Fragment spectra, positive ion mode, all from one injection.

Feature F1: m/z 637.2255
85.0290[3%] = C4H5O2+ / 147.0442[37%] = C9H7O2+ / 148.0491[12%] / 149.0609[4%] / 167.0705[24%] = C9H11O3+ / 177.0557[3%] / 181.0861[22%] = C10H13O3+ / 193.0876[3%] / 211.0992[33%] / 211.1146[14%] / 213.1275[45%] = C15H17O+ / 214.1341[4%] / 229.1257[12%] / 231.1380[49%] = C15H19O2+ / 331.0854[3%] / 372.1197[5%] / 375.1864[4%] / 393.1971[10%] / 440.1443[26%] = C22H25NaO8+• / 441.1538[3%] / 447.3548[4%] / 637.2233[100%] = precursor
Assignment: Tentatively buddlenol C, COc1cc(C(O)C(CO)Oc2c(OC)cc(C3OCC4C(c5cc(OC)c(O)c(OC)c5)OCC34)cc2OC)ccc1O or a related isomer (C32H38O12, [M+Na]+). This scan alone may not settle the call. Retention 207 s.
Chance of each structure for C32H38O12 [M+Na]+: buddlenol C, COc1cc(C(O)C(CO)Oc2c(OC)cc(C3OCC4C(c5cc(OC)c(O)c(OC)c5)OCC34)cc2OC)ccc1O 0.36; COc1cc(C(O)C(OC)Oc2c(OC)cc(C3OCC4C(c5cc(OC)c(O)c(OC)c5)OCC34)cc2OC)ccc1O 0.03; COc1cc(C(O)C(CO)Oc2c(OC)cc(C3OC(c4cc(OC)c(O)c(OC)c4)C4COCC34)cc2OC)ccc1O 0.03; COc1cc(C2OCC3C(c4cc(OC)c(OC(CO)C(O)c5cccc(O)c5OC)c(OC)c4)OCC23)cc(OC)c1O 0.03; COc1ccc(C(O)C(CO)Oc2c(OC)cc(C3OCC4C(c5cc(OC)c(O)c(OC)c5)OCC34)cc2OC)cc1O 0.03; none of these 0.52

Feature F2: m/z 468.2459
85.0285[63%] = C4H5O2+ / 97.0295[28%] / 99.0451[24%] / 99.8667[6%] / 103.0389[89%] = C4H7O3+ / 105.0871[5%] / 107.0860[5%] = C8H11+ / 109.0292[11%] = C6H5O2+ / 119.0868[6%] / 127.0389[100%] = C6H7O3+ / 140.0690[6%] / 145.0295[10%] / 145.0497[68%] = C6H9O4+ / 147.0449[11%] = C9H7O2+ / 162.1416[6%] / 163.0622[28%] = C9H9NO2+• / 177.0571[56%] = C13H7N+• / 204.1054[31%] / 286.9099[6%] / 292.2045[12%] = C18H28O3+• / 293.2097[7%] / 301.1749[6%]
Assignment: The ion is C20H38NO11+. This scan alone may not settle the call. Retention 206 s.

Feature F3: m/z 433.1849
167.0722[2%] / 177.0572[2%] / 181.0498[4%] = C9H9O4+ / 185.0422[32%] = C6H10NaO5+ / 186.0481[2%] / 221.0837[1%] / 271.1301[12%] = C15H20NaO3+ / 272.1391[2%] / 403.1454[2%] / 433.1833[100%] = precursor
Assignment: Ion formula probably C21H30NaO8+. Retention 196 s.

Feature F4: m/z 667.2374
145.0299[2%] / 177.0569[9%] / 178.0598[1%] / 181.0521[2%] / 205.0501[6%] = C11H9O4+ / 287.0918[1%] / 331.0874[5%] = C10H19O12+ / 425.1290[6%] / 426.1286[1%] / 440.1438[37%] = C22H25NaO8+• / 441.1474[10%] / 442.1599[2%] / 667.2362[100%] = precursor
Assignment: Tentatively COc1cc(C(O)C(CO)Oc2c(OC)cc(C3OCC4C(c5cc(OC)c(O)c(OC)c5)OCC34)cc2OC)cc(OC)c1O or a related isomer (C33H40O13, [M+Na]+). Likely class: Furanoid lignans. Retention 204 s.
Chance of each structure for C33H40O13 [M+Na]+: COc1cc(C(O)C(CO)Oc2c(OC)cc(C3OCC4C(c5cc(OC)c(O)c(OC)c5)OCC34)cc2OC)cc(OC)c1O 0.35; COc1cc(C2OCC3C(c4cc(OC)c(OC(CO)C(O)c5ccc(OC)c(O)c5OC)c(OC)c4)OCC23)cc(OC)c1O 0.22; none of these 0.43

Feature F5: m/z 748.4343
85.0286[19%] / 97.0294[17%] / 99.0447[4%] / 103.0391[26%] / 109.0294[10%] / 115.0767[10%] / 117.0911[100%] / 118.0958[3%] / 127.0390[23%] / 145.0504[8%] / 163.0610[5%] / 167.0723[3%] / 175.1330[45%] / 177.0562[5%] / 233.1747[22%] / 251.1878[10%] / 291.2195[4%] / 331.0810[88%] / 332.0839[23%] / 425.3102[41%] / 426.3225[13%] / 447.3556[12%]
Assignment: Fragments with one fitting formula: 117.0911 C6H13O2+, 103.0391 C4H7O3+, 85.0286 C4H5O2+. Retention 198 s.

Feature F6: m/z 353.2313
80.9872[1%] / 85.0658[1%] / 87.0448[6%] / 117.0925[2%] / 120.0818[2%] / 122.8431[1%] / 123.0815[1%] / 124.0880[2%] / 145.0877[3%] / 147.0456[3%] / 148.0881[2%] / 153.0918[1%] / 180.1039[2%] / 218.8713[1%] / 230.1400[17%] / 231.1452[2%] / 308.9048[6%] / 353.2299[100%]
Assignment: Fragments with one fitting formula: 153.0918 C9H13O2+, 87.0448 C4H7O2+. Retention 204 s.

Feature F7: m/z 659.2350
115.0766[6%] / 117.0922[8%] / 127.0406[5%] / 131.0718[5%] / 153.0565[5%] / 167.0705[11%] = C9H11O3+ / 181.0495[100%] = C9H9O4+ / 182.0532[11%] / 207.0682[6%] / 217.0886[6%] / 219.0672[4%] / 221.0851[6%] / 233.0803[12%] = C13H13O4+ / 235.0967[11%] = C13H15O4+ / 261.0789[6%] / 279.0850[10%] = C14H15O6+ / 385.1343[6%] = C14H25O12+ / 415.1390[24%] = C22H23O8+ / 416.1485[5%]
Assignment: Ion C33H39O14+, likely [M+H]+ of C33H38O14; structure open. Retention 203 s.

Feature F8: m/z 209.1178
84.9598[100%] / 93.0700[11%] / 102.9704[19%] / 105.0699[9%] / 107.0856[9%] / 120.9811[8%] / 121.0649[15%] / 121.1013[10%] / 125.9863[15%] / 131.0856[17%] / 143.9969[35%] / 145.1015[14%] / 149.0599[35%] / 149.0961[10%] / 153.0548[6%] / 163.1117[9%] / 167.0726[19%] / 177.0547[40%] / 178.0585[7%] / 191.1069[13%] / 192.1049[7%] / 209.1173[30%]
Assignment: The ion is C12H17O3+. Some main peaks are unassigned, so the spectrum may be mixed. Retention 196 s.

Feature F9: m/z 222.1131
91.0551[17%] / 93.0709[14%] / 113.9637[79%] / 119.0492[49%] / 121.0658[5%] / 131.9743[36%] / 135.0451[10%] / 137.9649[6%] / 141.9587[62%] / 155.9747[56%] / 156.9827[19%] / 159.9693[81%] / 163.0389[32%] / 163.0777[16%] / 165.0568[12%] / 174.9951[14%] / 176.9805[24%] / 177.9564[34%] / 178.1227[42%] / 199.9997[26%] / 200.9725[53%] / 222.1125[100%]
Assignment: The ion is C12H16NO3+. This scan alone may not settle the call. Some main peaks are unassigned, so the spectrum may be mixed. Retention 202 s.

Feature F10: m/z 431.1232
81.0706[5%] = C6H9+ / 85.0291[6%] = C4H5O2+ / 95.0865[17%] = C7H11+ / 109.0293[6%] = C6H5O2+ / 109.1013[58%] = C8H13+ / 116.9866[6%] / 123.1179[5%] = C9H15+ / 127.0401[5%] / 161.0132[7%] / 170.9982[11%] / 177.0087[6%] = C8H7ClNaO+ / 177.0571[14%] / 187.1481[43%] = C14H19+ / 188.1534[13%] / 201.0084[9%] = C10H7ClNaO+ / 215.1461[18%] / 219.0180[30%] = C10H9ClNaO2+ / 233.1536[100%] = C15H21O2+ / 234.1571[32%] / 237.0317[14%] / 345.1235[12%] = C18H23ClNaO3+ (C3H2O3 lost) / 363.1390[7%]
Assignment: Ion formula probably C21H25ClNaO6+. Retention 206 s.

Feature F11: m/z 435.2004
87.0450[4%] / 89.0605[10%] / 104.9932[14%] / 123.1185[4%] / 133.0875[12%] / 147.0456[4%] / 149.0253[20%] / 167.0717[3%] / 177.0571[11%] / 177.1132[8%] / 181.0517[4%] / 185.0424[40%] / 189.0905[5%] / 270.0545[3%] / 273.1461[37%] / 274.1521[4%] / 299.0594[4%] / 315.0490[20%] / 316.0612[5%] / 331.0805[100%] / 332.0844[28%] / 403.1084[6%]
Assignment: Mass differences fit C6H10O5 to 273.1461. Fragments with one fitting formula: 89.0605 C4H9O2+. Retention 207 s.

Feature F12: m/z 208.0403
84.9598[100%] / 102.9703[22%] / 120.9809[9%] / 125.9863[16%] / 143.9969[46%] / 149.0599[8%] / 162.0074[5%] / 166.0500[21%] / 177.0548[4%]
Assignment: Likely calcium adduct ion: CaC7H10N3O2+. Retention 198 s.

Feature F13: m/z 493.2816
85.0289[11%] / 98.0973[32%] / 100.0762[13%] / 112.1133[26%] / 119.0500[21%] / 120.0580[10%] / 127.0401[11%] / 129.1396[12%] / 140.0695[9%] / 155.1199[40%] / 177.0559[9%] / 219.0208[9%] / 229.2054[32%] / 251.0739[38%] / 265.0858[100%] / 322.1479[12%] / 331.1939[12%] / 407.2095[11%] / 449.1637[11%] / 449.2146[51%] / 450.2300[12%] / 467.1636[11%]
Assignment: Fragments with one fitting formula: 129.1396 C7H17N2+, 100.0762 C5H10NO+, 98.0973 C6H12N+, 85.0289 C4H5O2+. Retention 198 s.

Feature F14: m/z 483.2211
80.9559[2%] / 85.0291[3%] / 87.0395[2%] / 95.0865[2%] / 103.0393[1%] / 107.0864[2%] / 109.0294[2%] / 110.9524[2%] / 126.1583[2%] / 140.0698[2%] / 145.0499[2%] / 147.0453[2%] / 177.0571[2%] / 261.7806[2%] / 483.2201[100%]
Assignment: Ion formula probably C22H36NaO10+. Another ion of the same compound would help confirm this. Retention 202 s.

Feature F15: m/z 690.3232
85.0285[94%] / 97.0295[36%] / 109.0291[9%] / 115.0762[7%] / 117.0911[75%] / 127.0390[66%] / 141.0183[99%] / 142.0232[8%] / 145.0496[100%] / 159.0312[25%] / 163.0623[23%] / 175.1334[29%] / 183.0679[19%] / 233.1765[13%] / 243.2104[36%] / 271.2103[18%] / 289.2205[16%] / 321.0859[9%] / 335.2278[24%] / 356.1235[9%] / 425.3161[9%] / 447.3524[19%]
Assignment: Fragments with one fitting formula: 127.0390 C6H7O3+, 117.0911 C6H13O2+, 115.0762 C6H11O2+, 109.0291 C6H5O2+, 85.0285 C4H5O2+. Retention 198 s.

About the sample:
Source: Zea mays
MS platform: Q-Exactive
Preparation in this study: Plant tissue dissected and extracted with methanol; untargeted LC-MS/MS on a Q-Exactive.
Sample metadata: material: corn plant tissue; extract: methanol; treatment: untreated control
Project: Corn-Bacillus Interaction V
Accession: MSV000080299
